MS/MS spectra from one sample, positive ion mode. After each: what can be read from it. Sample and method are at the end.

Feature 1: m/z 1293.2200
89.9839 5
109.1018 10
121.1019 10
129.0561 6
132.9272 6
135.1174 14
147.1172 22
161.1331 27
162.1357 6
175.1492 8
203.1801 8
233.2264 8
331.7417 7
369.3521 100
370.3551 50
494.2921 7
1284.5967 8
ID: No formula scored well. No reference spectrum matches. RT 3.7 min. CE 30.

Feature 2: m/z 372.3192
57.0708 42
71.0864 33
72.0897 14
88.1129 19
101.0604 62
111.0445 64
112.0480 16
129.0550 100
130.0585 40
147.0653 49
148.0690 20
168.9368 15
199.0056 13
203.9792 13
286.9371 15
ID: Likely Di(2-ethylhexyl) adipate, CCCCC(CC)COC(=O)CCCCC(=O)OCC(CC)CCCC (C22H42O4, [M+H]+). Likely class: Fatty Acyls. The selected precursor is its M+1 isotope peak. RT 3.7 min. CE 30.

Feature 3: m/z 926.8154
67.0553 55 C5H7+
69.0710 49 C5H9+
71.0863 19 C5H11+
79.0551 38 C6H7+
81.0708 75 C6H9+
83.0863 51 C6H11+
85.1020 42 C6H13+
91.0552 45 C7H7+
93.0706 55 C7H9+
95.0863 89 C7H11+
97.1020 48 C7H13+
105.0705 28 C8H9+
107.0862 23 C8H11+
109.1017 48 C8H13+
111.1174 19 C8H15+
119.0862 65 C9H11+
121.1016 52 C9H13+
123.1168 16 C9H15+
133.1016 38 C10H13+
135.1169 27 C10H15+
145.1012 27 C11H13+
147.1169 19 C11H15+
161.1327 25 C12H17+
171.1170 21 C13H15+
175.1481 20
185.1339 16 C14H17+
203.1799 58 C15H23+
269.2264 31
287.2370 24
339.2893 57
341.3053 46
577.5166 20
603.5363 21 C39H71O4+
605.5491 100
625.5162 31
627.5272 47 C40H69NO4+•
ID: Ion formula C59H108NO6+; adduct and structure open. Likely class: Glycerolipids. RT 3.6 min. CE 30.

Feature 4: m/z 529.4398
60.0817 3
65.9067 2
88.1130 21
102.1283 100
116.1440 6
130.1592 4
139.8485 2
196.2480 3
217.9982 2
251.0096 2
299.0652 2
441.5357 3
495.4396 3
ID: Ranked ion formulas (unconfirmed): C30H61N2O3S+ (64% of fragment height). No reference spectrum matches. RT 3.6 min. CE 30.

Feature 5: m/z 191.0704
58.9870 2
96.1304 2
149.0237 100 C8H5O3+ (C3H6 lost)
ID: Ion formula probably C11H11O3+. RT 3.7 min. CE 30.

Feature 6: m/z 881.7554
67.0552 43 C5H7+
69.0708 57 C5H9+
70.0742 13
71.0865 92 C5H11+
81.0707 71 C6H9+
82.0740 20
83.0863 63 C6H11+
84.0899 17
85.1021 57 C6H13+
95.0863 100 C7H11+
96.0895 24
97.1018 49 C7H13+
98.1050 22
107.0860 19 C8H11+
109.1014 53 C8H13+
110.1050 18
111.1177 26 C8H15+
121.1018 17 C9H13+
123.1171 33 C9H15+
124.1200 15
135.1169 13 C10H15+
136.1197 12
137.1324 13 C10H17+
265.2531 17
375.1402 12
578.5243 56
579.5282 93
580.5383 77
581.5423 85
582.5409 50 C40H70O2+•
605.5500 19 C37H74NaO4+
606.5518 48
607.5585 92
608.5615 40
777.3369 14
881.7516 36 C55H102NaO6+ precursor
ID: Ion formula probably C55H102NaO6+. RT 3.7 min. CE 30.

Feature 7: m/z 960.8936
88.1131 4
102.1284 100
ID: Ion formula probably C61H118NO6+. RT 3.6 min. CE 30.

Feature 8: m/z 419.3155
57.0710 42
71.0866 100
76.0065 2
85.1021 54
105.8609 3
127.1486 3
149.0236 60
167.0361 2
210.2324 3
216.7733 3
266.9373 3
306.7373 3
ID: Ranked ion formulas (unconfirmed): C26H43O4+ (60% of fragment height). Assuming C26H43O4+: fragments: 149.0236 C8H5O3+, 85.1021 C6H13+, 71.0866 C5H11+, 57.0710 C4H9+. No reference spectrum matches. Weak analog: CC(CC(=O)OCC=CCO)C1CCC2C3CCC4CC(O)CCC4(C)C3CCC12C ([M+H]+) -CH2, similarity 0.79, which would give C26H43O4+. RT 3.7 min. CE 30.

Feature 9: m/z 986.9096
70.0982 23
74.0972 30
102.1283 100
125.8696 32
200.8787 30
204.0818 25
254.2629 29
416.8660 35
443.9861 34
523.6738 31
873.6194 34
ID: Ion formula probably C63H120NO6+. Much of the strong signal is not assigned to this ion. RT 3.7 min. CE 30.

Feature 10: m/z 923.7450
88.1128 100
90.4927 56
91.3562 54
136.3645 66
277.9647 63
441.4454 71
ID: Ion formula C57H104KO6+; adduct and structure open. This ion alone may not settle the call. Much of the strong signal is not assigned to this ion. RT 3.7 min. CE 30.

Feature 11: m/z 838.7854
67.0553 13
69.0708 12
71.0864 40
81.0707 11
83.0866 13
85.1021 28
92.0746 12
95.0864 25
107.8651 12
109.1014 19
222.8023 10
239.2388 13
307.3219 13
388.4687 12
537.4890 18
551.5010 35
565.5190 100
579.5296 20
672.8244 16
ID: Ion formula C52H104NO6+; adduct and structure open. RT 3.7 min. CE 30.

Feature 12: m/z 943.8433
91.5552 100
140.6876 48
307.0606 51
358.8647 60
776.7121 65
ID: Ion formula C59H111N2O6+; adduct and structure open. This ion alone may not settle the call. Much of the strong signal is not assigned to this ion. RT 3.7 min. CE 30.

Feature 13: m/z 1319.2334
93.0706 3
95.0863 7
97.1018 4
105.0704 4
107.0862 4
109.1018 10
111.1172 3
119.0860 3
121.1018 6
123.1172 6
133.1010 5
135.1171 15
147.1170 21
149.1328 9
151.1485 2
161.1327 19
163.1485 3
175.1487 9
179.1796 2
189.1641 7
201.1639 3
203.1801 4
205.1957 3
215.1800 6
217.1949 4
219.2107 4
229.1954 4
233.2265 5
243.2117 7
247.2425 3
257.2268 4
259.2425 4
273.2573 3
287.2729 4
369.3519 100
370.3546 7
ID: Ion formula C90H160NO4+; adduct and structure open. This ion alone may not settle the call. RT 3.7 min. CE 30.

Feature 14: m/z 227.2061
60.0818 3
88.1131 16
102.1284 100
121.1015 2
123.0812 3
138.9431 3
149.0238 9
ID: No formula scored well. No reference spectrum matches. RT 3.6 min. CE 30.

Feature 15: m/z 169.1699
57.0709 8 C4H9+
69.0708 6 C5H9+
71.0864 6 C5H11+ (C5H10N2 lost)
72.0816 6 C4H10N+ (C6H11N lost)
81.0708 3 C6H9+ (C4H12N2 lost)
84.0816 18 C5H10N+ (C5H11N lost)
86.0973 33 C5H12N+ (C5H9N lost)
100.1126 5 C6H14N+ (C4H7N lost)
103.0558 2
109.0654 15
113.1075 3 C6H13N2+ (C4H8 lost)
123.0807 6
169.1702 100 C10H21N2+ precursor
ID: C10H21N2+; most likely C10H20N2 as [M+H]+. No structure assigned. RT 3.6 min. CE 30.

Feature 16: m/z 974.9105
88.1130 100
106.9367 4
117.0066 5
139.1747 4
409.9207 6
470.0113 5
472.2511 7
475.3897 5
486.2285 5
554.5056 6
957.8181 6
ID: Ion formula probably C62H120NO6+. RT 3.7 min. CE 30.

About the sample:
Source: Homo sapiens
MS platform: Thermo Q Exactive Orbitrap
Clinical group: healthy control
Extract: methanol
Material: whole blood
Method: reversed-phase C18, positive mode
Sample metadata: chromatography: Reversed phase; Phenomenex Kinetex C18 (30 x 2.1mm,1.7um); sample source: Whole blood
Study: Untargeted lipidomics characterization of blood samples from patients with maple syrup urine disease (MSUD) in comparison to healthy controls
